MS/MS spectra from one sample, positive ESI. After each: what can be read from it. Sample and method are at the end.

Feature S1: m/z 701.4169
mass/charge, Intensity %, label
409.2922, 100, 
315.1057, 58, 
410.2947, 24, 
503.2414, 21, C22H40NaO11+ (loss of C12H22O2)
555.3492, 19, C28H52NaO9+ (loss of C6H10O4)
211.1308, 18, 
169.0473, 9, C6H10NaO4+
316.1113, 8, 
333.1193, 8, 
556.3625, 7, 
357.1839, 7, 
531.2778, 5, 
504.2557, 5, 
411.3014, 4, 
239.1583, 4, 
385.2010, 4, 
187.0577, 3, 
170.0520, 3, 
295.1628, 3, 
334.1232, 3, 
281.0558, 2, 
327.1397, 2, 
263.0594, 2, 
380.7271, 2, 
644.0217, 2, 
113.0597, 2, 
205.0434, 2, 
317.1072, 2, 
Result: Tentatively CCCCCCCCCC(CC(=O)O)OC(=O)CC(CCCCCCC)OC1OC(C)C(O)C(O)C1OC1OC(C)C(O)C(O)C1O or a related isomer (C34H62O13, [M+Na]+). Retention time: 324 s.
Structure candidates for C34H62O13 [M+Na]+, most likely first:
CCCCCCCCCC(CC(=O)O)OC(=O)CC(CCCCCCC)OC1OC(C)C(O)C(O)C1OC1OC(C)C(O)C(O)C1O: 0.38
other: 0.62

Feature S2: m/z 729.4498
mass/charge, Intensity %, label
729.4442, 100, C36H66NaO13+ (precursor)
315.1057, 83, 
437.3183, 64, 
438.3257, 27, 
239.1592, 26, C12H24NaO3+
531.2771, 23, 
316.1073, 20, 
583.3868, 18, 
439.3268, 13, 
584.3830, 11, 
333.1165, 10, 
532.2928, 10, 
525.7562, 9, 
407.3459, 7, C24H48NaO3+
385.2176, 6, 
353.3311, 5, 
169.0401, 5, 
170.0526, 5, 
240.1657, 5, 
152.0378, 5, 
585.3794, 4, 
279.1793, 4, C13H27O6+
382.3097, 4, 
455.2738, 4, 
211.1216, 4, 
395.2670, 4, 
560.3158, 4, 
671.4034, 4, 
Result: Ion C36H66NaO13+, likely [M+Na]+ of C36H66O13; structure open. A better scan would help confirm this. Retention time: 355 s.
Structure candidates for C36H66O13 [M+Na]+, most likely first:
CCCCCCCCCC(CC(=O)O)OC(=O)CC(CCCCCCCCC)OC1OC(C)C(O)C(O)C1OC1OC(C)C(O)C(O)C1O: 0.35
other: 0.65

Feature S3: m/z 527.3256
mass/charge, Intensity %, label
527.3203, 100, C26H48NaO9+ (precursor)
381.2621, 74, C20H38NaO5+ (loss of C6H10O4)
211.1310, 64, 
357.1904, 36, 
382.2658, 12, 
169.0464, 11, C6H10NaO4+
358.1889, 9, 
187.0550, 8, 
212.1366, 5, 
391.1717, 2, 
281.1530, 2, 
247.2101, 2, 
229.1370, 2, 
339.1819, 2, 
227.0954, 2, 
499.9788, 2, 
263.9708, 2, 
85.0236, 2, 
185.0222, 2, 
464.8849, 2, 
221.0338, 2, 
329.1499, 2, 
263.0499, 2, 
320.1119, 2, 
332.1402, 2, 
171.0431, 2, 
209.0896, 2, 
246.1289, 2, 
Result: [M+Na]+ of C26H48O9; probably Rha-C10-C10, CCCCCCCC(CC(=O)O)OC(=O)CC(CCCCCCC)OC1OC(C)C(O)C(O)C1O or a near isomer. Retention time: 309 s.
Structure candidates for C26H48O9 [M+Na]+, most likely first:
Rha-C10-C10, CCCCCCCC(CC(=O)O)OC(=O)CC(CCCCCCC)OC1OC(C)C(O)C(O)C1O: 0.80
other: 0.20

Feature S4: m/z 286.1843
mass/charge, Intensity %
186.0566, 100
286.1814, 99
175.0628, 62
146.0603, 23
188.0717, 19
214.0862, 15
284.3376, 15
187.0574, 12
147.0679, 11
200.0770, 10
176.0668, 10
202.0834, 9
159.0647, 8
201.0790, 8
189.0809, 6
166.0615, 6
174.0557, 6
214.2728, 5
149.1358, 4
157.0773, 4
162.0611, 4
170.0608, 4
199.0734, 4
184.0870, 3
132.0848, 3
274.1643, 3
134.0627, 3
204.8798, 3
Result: Reads as calcium adduct ion (CaC17H28N+). Retention time: 351 s.

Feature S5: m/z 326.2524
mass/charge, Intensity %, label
324.2332, 100, 
159.0696, 63, 
172.0750, 57, C11H10NO+ (loss of C11H22)
198.0928, 46, C13H12NO+ (loss of C9H20)
184.0778, 27, C12H10NO+ (loss of C10H22)
173.0790, 22, 
160.0755, 18, 
212.1028, 15, 
199.1026, 15, 
185.0818, 12, 
180.0791, 10, 
146.0278, 7, 
188.0604, 7, 
190.0323, 7, 
210.0833, 7, 
220.0777, 6, 
192.0233, 6, 
145.0466, 6, 
170.0941, 5, 
200.1090, 5, C13H14NO+ (loss of C9H18)
226.1252, 5, C15H16NO+ (loss of C7H16)
201.0749, 5, 
292.7050, 5, 
174.0825, 5, 
190.9472, 5, 
224.1053, 5, 
186.0902, 5, C12H12NO+ (loss of C10H20)
213.1081, 5, 
Result: Ion C22H32NO+, likely [M+H]+ of C22H31NO; structure open. Retention time: 315 s.
Structure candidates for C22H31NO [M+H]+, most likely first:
2-[(E)-tridec-4-enyl]-1H-quinolin-4-one, CCCCCCCCC=CCCCc1cc(=O)c2ccccc2[nH]1: 0.30
other: 0.70

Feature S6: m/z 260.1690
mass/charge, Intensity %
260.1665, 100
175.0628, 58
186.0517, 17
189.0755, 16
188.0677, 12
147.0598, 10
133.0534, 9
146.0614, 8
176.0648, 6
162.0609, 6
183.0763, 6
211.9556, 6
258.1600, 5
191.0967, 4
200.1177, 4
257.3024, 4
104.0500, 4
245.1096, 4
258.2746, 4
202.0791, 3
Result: Reads as calcium adduct ion (CaC15H26N+). A better scan would help confirm this. Retention time: 320 s.

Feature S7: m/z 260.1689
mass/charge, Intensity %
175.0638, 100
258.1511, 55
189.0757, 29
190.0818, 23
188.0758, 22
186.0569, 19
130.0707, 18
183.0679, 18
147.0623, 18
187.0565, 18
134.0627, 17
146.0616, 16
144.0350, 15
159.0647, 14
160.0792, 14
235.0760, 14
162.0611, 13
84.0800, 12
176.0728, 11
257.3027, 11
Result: Reads as calcium adduct ion (CaC15H26N+). A better scan would help confirm this. Retention time: 351 s.

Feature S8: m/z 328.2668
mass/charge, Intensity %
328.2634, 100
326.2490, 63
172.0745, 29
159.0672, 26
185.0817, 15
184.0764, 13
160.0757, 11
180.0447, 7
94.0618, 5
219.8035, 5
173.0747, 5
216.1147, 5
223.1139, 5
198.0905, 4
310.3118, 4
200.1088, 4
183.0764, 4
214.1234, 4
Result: The ion is C22H34NO+. Retention time: 345 s.

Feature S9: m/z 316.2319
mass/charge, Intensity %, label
316.2274, 100, C20H30NO2+ (precursor)
159.0681, 20, 
314.2148, 15, 
172.0741, 12, C11H10NO+ (loss of C9H20O)
175.0648, 7, 
162.0555, 7, C9H8NO2+ (loss of C11H22)
176.0681, 4, 
298.2174, 3, C20H28NO+ (loss of H2O)
188.0774, 3, 
144.0348, 3, 
214.1297, 2, 
228.1401, 2, C15H18NO+ (loss of C5H12O)
186.0792, 2, 
160.0753, 2, C10H10NO+ (loss of C10H20O)
147.0663, 2, 
173.0826, 2, 
146.0600, 2, C9H8NO+ (loss of C11H22O)
174.0533, 2, C10H8NO2+ (loss of C10H22)
216.1051, 2, 
184.0954, 1, 
215.1224, 1, 
200.1206, 1, 
203.0862, 1, 
296.1985, 1, 
187.0563, 1, 
198.0917, 1, 
177.0449, 1, 
313.2039, 1, 
Result: Best ion formula, uncertain: C20H30NO2+. Retention time: 322 s.

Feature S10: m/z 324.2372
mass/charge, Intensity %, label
324.2328, 100, C22H30NO+ (precursor)
172.0766, 49, C11H10NO+ (loss of C11H20)
198.0906, 28, C13H12NO+ (loss of C9H18)
159.0704, 18, 
173.0831, 16, 
185.0846, 14, 
184.0739, 14, C12H10NO+ (loss of C10H20)
183.0699, 10, 
186.0901, 8, C12H12NO+ (loss of C10H18)
199.0965, 8, 
211.1027, 6, 
190.0310, 6, 
158.0612, 5, C10H8NO+ (loss of C12H22)
210.0927, 5, C14H12NO+ (loss of C8H18)
200.1177, 5, 
160.0782, 4, 
214.1207, 3, C14H16NO+ (loss of C8H14)
196.0789, 3, 
256.1606, 3, 
225.1144, 3, 
322.2209, 3, 
213.1078, 3, 
224.1081, 2, C15H14NO+ (loss of C7H16)
295.1743, 2, 
177.0466, 2, 
200.9029, 2, 
145.0464, 2, 
120.0436, 2, 
Result: Best ion formula, uncertain: C22H30NO+. Retention time: 320 s.

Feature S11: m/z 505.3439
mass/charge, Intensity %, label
153.1285, 100, C10H17O+
171.1389, 53, C10H19O2+
135.1176, 39, C10H15+
154.1309, 17, 
172.1398, 12, 
107.0838, 7, C8H11+
95.0862, 5, C7H11+
136.1191, 5, 
93.0679, 5, C7H9+
111.1117, 5, 
83.0838, 4, C6H11+
97.0633, 4, 
109.1019, 3, 
155.1350, 3, 
69.0677, 2, 
125.1317, 2, 
Result: [M+H]+ of C26H48O9; probably Rha-C10-C10, CCCCCCCC(CC(=O)O)OC(=O)CC(CCCCCCC)OC1OC(C)C(O)C(O)C1O or a near isomer. Class: Fatty Acyls. Retention time: 316 s.
Structure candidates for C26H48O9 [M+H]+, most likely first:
Rha-C10-C10, CCCCCCCC(CC(=O)O)OC(=O)CC(CCCCCCC)OC1OC(C)C(O)C(O)C1O: 0.80
other: 0.20

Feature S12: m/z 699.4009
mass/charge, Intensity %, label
315.1083, 100, 
407.2739, 90, C22H40NaO5+
503.2424, 46, C22H40NaO11+ (loss of C12H20O2)
553.3295, 37, C28H50NaO9+ (loss of C6H10O4)
357.1879, 29, 
333.1128, 24, 
409.2948, 20, 
555.3518, 20, 
417.4295, 15, 
554.3360, 15, 
212.1326, 13, 
233.0343, 11, 
549.6103, 10, 
316.1160, 10, 
340.1339, 10, 
408.2803, 10, 
211.1404, 9, 
220.1537, 9, 
505.2366, 9, 
189.1462, 8, 
315.9953, 8, 
334.1184, 8, 
557.3480, 8, 
326.2542, 8, 
169.0454, 7, C6H10NaO4+
317.2336, 7, C17H33O5+
333.9902, 7, 
410.3095, 7, 
Result: Best ion formula, uncertain: C34H60NaO13+. A better scan would help confirm this. Retention time: 312 s.

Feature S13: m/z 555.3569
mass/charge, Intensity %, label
555.3506, 100, C28H52NaO9+ (precursor)
409.2929, 67, C22H42NaO5+ (loss of C6H10O4)
211.1315, 39, 
357.1855, 27, C16H30NaO7+ (loss of C12H22O2)
239.1634, 20, 
410.2953, 16, 
385.2235, 15, 
358.1946, 7, 
169.0427, 6, 
411.2982, 5, 
212.1310, 4, 
187.0622, 4, C8H11O5+
313.1266, 3, C13H22NaO7+
439.2194, 3, 
387.2229, 3, 
466.2461, 3, 
194.0778, 2, 
320.1003, 2, 
553.3344, 2, 
270.1369, 2, 
226.1709, 2, 
302.9565, 2, 
175.0677, 2, 
184.0782, 2, 
221.1569, 2, 
231.1346, 2, 
240.1674, 2, 
513.2617, 2, 
Result: Tentatively CCCCCCCCCC(CC(=O)O)OC(=O)CC(CCCCCCC)OC1OC(C)C(O)C(O)C1O or a related isomer (C28H52O9, [M+Na]+). Retention time: 344 s.
Structure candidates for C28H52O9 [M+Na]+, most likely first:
CCCCCCCCCC(CC(=O)O)OC(=O)CC(CCCCCCC)OC1OC(C)C(O)C(O)C1O: 0.40
CCCCCCCCCC(CC(=O)OC(CCCCCCC)CC(=O)O)OC1OC(C)C(O)C(O)C1O: 0.15
other: 0.45

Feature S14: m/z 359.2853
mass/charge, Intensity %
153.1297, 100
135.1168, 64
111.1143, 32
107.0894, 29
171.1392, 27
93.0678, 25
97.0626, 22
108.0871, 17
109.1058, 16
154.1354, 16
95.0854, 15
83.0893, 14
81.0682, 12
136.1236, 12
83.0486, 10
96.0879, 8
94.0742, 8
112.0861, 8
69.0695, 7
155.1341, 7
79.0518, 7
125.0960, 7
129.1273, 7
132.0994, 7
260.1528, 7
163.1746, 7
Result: Ion C20H39O5+, likely [M+H]+ of C20H38O5; structure open. Much of the strong signal is not assigned to this ion. Retention time: 317 s.

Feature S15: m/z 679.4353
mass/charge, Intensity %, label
153.1272, 100, C10H17O+
181.1587, 94, C12H21O+
171.1390, 86, C10H19O2+
199.1696, 72, C12H23O2+
163.1490, 65, C12H19+
293.1288, 25, 
135.1170, 24, C10H15+
239.0930, 24, C12H15O5+
189.1483, 18, C10H21O3+
154.1326, 16, 
129.0583, 15, 
182.1626, 14, 
257.0998, 12, C12H17O6+
153.0555, 11, C8H9O3+
200.1743, 10, 
275.1199, 9, 
164.1483, 9, 
217.1794, 9, C12H25O3+
111.0806, 8, C7H11O+
147.0666, 8, C6H11O4+
85.0280, 7, C4H5O2+
172.1398, 7, 
123.1162, 6, C9H15+
201.0824, 6, 
171.0641, 6, C8H11O4+
240.1021, 6, 
213.0755, 6, C10H13O5+
157.0529, 5, 
Result: Tentatively CCCCCCCCCC(CC(=O)O)OC(=O)CC(CCCCCCC)OC1OC(C)C(O)C(O)C1OC1OC(C)C(O)C(O)C1O or a related isomer (C34H62O13, [M+H]+). Retention time: 324 s.
Structure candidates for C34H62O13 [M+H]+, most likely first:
CCCCCCCCCC(CC(=O)O)OC(=O)CC(CCCCCCC)OC1OC(C)C(O)C(O)C1OC1OC(C)C(O)C(O)C1O: 0.16
CCCCCCCCCC(CC(=O)OC(CCCCCCC)CC(=O)O)OC1OC(C)C(O)C(O)C1OC1OC(C)C(O)C(O)C1O: 0.14
CCCCCCCCCC(CC(=O)O)OC(=O)CC(CCCCCCC)OC1OC(C)C(O)C(OC2OC(C)C(O)C(O)C2O)C1O: 0.04
other: 0.66

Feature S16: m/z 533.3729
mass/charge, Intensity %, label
181.1592, 100, C12H21O+
153.1284, 77, C10H17O+
163.1499, 47, C12H19+
171.1384, 43, C10H19O2+
135.1174, 28, C10H15+
199.1716, 25, 
111.0855, 9, 
182.1648, 9, 
154.1343, 8, 
95.0816, 5, 
200.1732, 5, 
164.1487, 5, 
125.0996, 5, 
93.0691, 4, 
139.1195, 3, 
83.0849, 3, 
189.1514, 3, 
81.0681, 3, 
157.1250, 3, 
172.1432, 3, 
109.1008, 3, 
143.1079, 3, 
107.0905, 3, 
79.0550, 2, 
201.1831, 2, 
217.1840, 2, 
126.1389, 2, 
Result: Tentatively CCCCCCCCCC(CC(=O)OC(CCCCCCC)CC(=O)O)OC1OC(C)C(O)C(O)C1O or a related isomer (C28H52O9, [M+H]+). Class: Fatty Acyls. Retention time: 349 s.
Structure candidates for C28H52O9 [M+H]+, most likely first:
CCCCCCCCCC(CC(=O)OC(CCCCCCC)CC(=O)O)OC1OC(C)C(O)C(O)C1O: 0.26
CCCCCCCCCC(CC(=O)O)OC(=O)CC(CCCCCCC)OC1OC(C)C(O)C(O)C1O: 0.18
other: 0.56

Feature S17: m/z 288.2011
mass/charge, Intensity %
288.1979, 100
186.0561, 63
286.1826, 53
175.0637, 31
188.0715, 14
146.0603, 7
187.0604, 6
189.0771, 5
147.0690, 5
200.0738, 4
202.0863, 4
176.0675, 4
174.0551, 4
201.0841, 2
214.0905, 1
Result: Reads as calcium adduct ion (CaC17H30N+). Retention time: 297 s.

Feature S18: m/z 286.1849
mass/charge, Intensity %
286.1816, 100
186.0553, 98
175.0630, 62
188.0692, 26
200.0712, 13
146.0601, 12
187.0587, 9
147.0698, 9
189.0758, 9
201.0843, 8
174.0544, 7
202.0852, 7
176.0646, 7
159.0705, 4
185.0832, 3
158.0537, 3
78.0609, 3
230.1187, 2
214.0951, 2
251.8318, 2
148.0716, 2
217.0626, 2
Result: Reads as calcium adduct ion (CaC15H29NNa+). Retention time: 312 s.

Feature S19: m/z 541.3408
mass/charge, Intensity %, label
395.2745, 100, C21H40NaO5+ (loss of C6H10O4)
211.1324, 94, 
357.1909, 39, 
396.2712, 32, 
225.1481, 20, 
187.0552, 18, 
372.2148, 17, 
169.0398, 16, 
371.2075, 12, 
397.2837, 11, C19H41O8+ (loss of C8H9NaO)
209.0794, 10, 
229.1425, 10, 
497.2798, 10, 
179.1391, 9, C10H20NaO+
181.1581, 9, 
213.1613, 9, 
443.2224, 9, C20H36NaO9+ (loss of C7H14)
288.1100, 9, 
344.1888, 9, 
401.9089, 9, 
358.1945, 8, 
370.1194, 8, 
513.3046, 8, C25H46NaO9+ (loss of C2H4)
233.1058, 8, 
271.1959, 8, 
467.2924, 7, C24H44NaO7+ (loss of C3H6O2)
207.1301, 7, 
286.2305, 7, 
Result: Ion C27H50NaO9+, likely [M+Na]+ of C27H50O9; structure open. Class: Fatty Acyls. A better scan would help confirm this. Retention time: 332 s.
Structure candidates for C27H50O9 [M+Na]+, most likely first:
CCCCCCCCC(CC(=O)O)OC(=O)CC(CCCCCCC)OC1OC(C)C(O)C(O)C1O (in silico): 0.11
CCCCCCCC(CC(=O)OC)OC(=O)CC(CCCCCCC)OC1OC(C)C(O)C(O)C1O (in silico): 0.04
other: 0.85

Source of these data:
Organism: Pseudomonas aeruginosa
Instrument: microTOF LC
Strain: PA14
Extract: ethyl acetate/methanol
Genotype: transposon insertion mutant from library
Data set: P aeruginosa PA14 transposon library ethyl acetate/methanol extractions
